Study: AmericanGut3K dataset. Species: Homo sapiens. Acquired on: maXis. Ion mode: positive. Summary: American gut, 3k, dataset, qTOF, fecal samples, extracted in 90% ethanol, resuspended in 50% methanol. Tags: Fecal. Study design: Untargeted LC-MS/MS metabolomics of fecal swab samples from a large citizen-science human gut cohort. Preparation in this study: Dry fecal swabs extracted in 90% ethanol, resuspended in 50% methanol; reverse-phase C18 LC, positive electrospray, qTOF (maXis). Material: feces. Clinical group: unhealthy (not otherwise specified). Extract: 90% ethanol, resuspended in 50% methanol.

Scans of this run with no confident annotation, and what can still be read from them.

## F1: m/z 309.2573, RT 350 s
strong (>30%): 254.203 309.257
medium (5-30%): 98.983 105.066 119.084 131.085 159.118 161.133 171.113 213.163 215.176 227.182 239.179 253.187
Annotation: Best ion formula, uncertain: C23H33+.

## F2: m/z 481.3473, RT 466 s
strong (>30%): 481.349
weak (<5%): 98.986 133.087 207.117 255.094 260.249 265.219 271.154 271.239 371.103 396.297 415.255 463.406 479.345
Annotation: Best ion formula, uncertain: C26H50NaO6+. Another ion of the same compound would help confirm this.

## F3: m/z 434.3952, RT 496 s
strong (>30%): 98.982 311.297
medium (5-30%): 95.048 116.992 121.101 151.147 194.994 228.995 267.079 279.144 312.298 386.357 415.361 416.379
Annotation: Fragments with one fitting formula: 151.147 C11H19+, 121.101 C9H13+.

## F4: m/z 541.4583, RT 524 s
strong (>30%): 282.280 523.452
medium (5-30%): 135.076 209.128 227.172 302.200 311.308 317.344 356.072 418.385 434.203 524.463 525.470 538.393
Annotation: Best ion formula, uncertain: C34H62NaO3+. Another ion of the same compound would help confirm this.

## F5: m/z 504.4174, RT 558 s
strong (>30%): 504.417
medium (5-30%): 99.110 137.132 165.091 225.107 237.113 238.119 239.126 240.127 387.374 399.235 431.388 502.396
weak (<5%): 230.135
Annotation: Fragments with one fitting formula: 165.091 C10H13O2+, 137.132 C10H17+.
